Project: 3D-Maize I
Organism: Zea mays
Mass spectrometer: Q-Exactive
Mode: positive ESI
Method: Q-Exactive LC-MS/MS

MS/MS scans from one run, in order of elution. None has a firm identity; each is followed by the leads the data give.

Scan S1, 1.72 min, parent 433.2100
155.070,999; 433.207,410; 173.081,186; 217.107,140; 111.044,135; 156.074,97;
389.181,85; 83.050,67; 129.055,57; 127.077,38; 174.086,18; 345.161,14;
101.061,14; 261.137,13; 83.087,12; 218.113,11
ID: Fragments with one fitting formula: 111.044 C6H7O2+, 83.050 C5H7O+.

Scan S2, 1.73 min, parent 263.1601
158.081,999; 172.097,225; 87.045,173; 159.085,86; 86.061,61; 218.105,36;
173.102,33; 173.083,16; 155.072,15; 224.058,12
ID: Best ion formula, uncertain: C11H23N2O5+.
Annotated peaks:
  86.061 = C4H8NO+
  87.045 = C4H7O2+
  158.081 = C7H12NO3+
  172.097 = C8H14NO3+ (loss of C3H9NO2)
Ranked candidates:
  NCCOCCOCCNC(=O)CCCC(=O)O as [M+H]+: 6%
  2-(butanoylamino)-5-ethoxy-5-oxopentanoic acid, CCCC(=O)NC(CCC(=O)OCC)C(=O)O as [M+NH4]+: 6%
  other: 88%

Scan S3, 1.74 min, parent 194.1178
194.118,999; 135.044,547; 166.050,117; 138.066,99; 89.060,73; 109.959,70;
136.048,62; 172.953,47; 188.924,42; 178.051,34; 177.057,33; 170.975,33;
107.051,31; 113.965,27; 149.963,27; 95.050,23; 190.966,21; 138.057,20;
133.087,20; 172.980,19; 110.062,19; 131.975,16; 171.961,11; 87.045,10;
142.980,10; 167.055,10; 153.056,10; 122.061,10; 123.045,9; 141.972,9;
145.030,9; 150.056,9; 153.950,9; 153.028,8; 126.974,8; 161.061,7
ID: Composition C11H16NO2+; not identified further. This scan alone may not settle the call.
Annotated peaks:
  95.050 = C6H7O+ (loss of C5H9NO)
  135.044 = C8H7O2+ (loss of C3H9N)
  194.118 = precursor

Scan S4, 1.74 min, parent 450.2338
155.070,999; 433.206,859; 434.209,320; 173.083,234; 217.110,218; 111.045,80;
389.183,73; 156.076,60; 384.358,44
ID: Best ion formula, uncertain: C20H36NO10+. This scan alone may not settle the call.

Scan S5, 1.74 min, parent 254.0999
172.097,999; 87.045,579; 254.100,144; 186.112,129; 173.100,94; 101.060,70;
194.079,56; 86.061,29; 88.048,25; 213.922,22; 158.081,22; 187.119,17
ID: [M+Na]+ of C10H17NO5; best candidate, uncertain: 2-[acetyl(2-acetyloxyethyl)amino]ethyl acetate, CC(=O)OCCN(CCOC(C)=O)C(C)=O.
Annotated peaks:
  87.045 = C4H7O2+
  101.060 = C5H9O2+
  172.097 = C8H14NO3+ (loss of C2H3NaO2)
  186.112 = C9H16NO3+ (loss of CHNaO2)
  194.079 = C8H13NNaO3+ (loss of C2H4O2)
  254.100 = precursor
Ranked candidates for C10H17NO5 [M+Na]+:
  2-[acetyl(2-acetyloxyethyl)amino]ethyl acetate, CC(=O)OCCN(CCOC(C)=O)C(C)=O: 65%
  other: 35%

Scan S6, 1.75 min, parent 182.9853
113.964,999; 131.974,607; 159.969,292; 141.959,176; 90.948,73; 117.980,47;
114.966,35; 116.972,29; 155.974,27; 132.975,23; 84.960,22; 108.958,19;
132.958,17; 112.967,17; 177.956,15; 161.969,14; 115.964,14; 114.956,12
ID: Likely inorganic or metal-containing ion.

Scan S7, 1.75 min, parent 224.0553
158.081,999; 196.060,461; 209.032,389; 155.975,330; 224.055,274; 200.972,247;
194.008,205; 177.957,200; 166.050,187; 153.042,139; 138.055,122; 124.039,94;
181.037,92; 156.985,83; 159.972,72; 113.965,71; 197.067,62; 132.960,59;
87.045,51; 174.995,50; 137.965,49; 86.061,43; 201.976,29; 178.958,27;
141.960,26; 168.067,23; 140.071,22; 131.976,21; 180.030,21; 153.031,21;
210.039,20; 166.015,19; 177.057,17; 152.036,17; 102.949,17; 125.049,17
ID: Best ion formula, uncertain: C10H10NO5+. This scan alone may not settle the call.

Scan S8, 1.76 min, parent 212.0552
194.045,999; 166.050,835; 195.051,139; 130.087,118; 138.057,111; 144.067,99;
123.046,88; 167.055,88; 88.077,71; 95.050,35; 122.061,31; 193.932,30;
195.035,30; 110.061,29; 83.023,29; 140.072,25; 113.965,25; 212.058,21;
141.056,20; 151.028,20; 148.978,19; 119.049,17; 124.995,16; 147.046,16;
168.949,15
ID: [M+H]+ of C9H9NO5; best candidate, uncertain: DIMBOA, COc1ccc2c(c1)OC(O)C(=O)N2O. This scan alone may not settle the call.
Annotated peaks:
  166.050 = C8H8NO3+ (loss of CH2O2)
  194.045 = C9H8NO4+ (loss of H2O)
  212.058 = precursor
Ranked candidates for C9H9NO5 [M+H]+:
  DIMBOA, COc1ccc2c(c1)OC(O)C(=O)N2O: 52%
  N-hydroxy-N-(2-hydroxy-4-methoxyphenyl)-2-oxoacetamide, COc1ccc(N(O)C(=O)C=O)c(O)c1: 4%
  other: 44%

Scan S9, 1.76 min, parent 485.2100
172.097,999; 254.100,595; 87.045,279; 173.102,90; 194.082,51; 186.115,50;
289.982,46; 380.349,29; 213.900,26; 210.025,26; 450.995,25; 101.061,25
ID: Best ion formula, uncertain: C20H34N2NaO10+.
Annotated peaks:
  87.045 = C4H7O2+
  172.097 = C8H14NO3+
  194.082 = C10H12NO3+
  254.100 = C10H17NNaO5+

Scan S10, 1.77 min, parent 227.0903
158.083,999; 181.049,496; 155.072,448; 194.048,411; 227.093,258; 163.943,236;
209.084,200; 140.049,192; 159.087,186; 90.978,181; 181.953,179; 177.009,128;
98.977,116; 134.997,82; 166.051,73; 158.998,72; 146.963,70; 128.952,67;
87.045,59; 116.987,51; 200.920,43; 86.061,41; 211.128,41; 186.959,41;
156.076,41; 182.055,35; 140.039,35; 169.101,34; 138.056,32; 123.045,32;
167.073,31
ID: Best ion formula, uncertain: C11H15O5+. This scan alone may not settle the call. Much of the strong signal is not assigned to this ion.

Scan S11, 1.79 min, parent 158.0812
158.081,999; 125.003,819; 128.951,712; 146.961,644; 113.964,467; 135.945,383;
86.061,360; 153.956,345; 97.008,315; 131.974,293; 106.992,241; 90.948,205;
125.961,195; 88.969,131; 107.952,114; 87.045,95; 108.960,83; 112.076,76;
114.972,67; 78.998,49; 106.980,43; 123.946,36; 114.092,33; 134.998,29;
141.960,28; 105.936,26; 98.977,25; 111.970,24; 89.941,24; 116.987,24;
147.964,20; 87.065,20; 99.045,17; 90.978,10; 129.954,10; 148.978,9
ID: Composition C7H12NO3+; not identified further. This ion alone may not settle the call. Much of the strong signal is not assigned to this ion.

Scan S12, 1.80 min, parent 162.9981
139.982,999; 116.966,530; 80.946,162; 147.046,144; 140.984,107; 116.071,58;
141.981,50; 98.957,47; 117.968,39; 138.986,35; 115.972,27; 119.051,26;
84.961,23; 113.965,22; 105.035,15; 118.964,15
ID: Likely inorganic or metal-containing ion.

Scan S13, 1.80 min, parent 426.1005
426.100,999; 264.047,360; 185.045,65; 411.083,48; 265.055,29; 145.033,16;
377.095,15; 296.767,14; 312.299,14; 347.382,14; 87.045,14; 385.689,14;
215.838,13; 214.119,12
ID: C16H21NNaO11+; most likely C16H21NO11 as [M+Na]+. No structure assigned.
Annotated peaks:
  185.045 = C8H9O5+
  264.047 = C9H12O9+•
  265.055 = C7H14NaO9+
  426.100 = precursor
Ranked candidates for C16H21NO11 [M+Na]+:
  COc1ccc2c(c1OC)OC(OC1OC(CO)C(O)C(O)C1O)C(=O)N2O: 12%
  other: 88%

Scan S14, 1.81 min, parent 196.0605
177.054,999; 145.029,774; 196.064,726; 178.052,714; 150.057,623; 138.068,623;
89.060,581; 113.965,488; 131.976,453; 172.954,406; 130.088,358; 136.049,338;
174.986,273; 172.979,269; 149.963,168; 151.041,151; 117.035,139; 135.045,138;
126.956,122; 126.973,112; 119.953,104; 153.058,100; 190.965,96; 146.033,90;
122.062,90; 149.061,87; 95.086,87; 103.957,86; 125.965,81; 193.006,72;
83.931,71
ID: Best ion formula, uncertain: C9H10NO4+.

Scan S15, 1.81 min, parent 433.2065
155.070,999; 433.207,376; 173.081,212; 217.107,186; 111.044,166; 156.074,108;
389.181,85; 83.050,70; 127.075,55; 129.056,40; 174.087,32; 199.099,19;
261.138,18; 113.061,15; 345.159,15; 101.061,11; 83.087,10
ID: [M+H]+ of C20H32O10; best candidate, uncertain: 1,4,7,14,17,20-hexaoxacyclohexacosane-8,13,21,26-tetrone, O=C1CCCCC(=O)OCCOCCOC(=O)CCCCC(=O)OCCOCCO1. Class: Carboxylic acids and derivatives.
Annotated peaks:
  83.050 = C5H7O+
  111.044 = C6H7O2+
  127.075 = C7H11O2+
  155.070 = C8H11O3+
  173.081 = C8H13O4+
  389.181 = C18H29O9+ (loss of C2H4O)
  433.207 = precursor
Ranked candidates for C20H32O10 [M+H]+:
  1,4,7,14,17,20-hexaoxacyclohexacosane-8,13,21,26-tetrone, O=C1CCCCC(=O)OCCOCCOC(=O)CCCCC(=O)OCCOCCO1: 67%
  other: 33%

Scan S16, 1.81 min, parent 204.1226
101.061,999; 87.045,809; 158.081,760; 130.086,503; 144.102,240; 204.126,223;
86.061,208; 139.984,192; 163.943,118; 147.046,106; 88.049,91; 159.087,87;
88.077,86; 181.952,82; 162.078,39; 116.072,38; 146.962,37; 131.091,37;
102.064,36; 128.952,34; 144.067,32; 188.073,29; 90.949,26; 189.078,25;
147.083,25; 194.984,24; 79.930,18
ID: Composition C9H18NO4+; not identified further.
Annotated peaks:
  86.061 = C4H8NO+
  87.045 = C4H7O2+
  88.077 = C4H10NO+
  130.086 = C6H12NO2+ (loss of C3H6O2)
  144.102 = C7H14NO2+ (loss of C2H4O2)
  158.081 = C7H12NO3+ (loss of C2H6O)
  204.126 = precursor
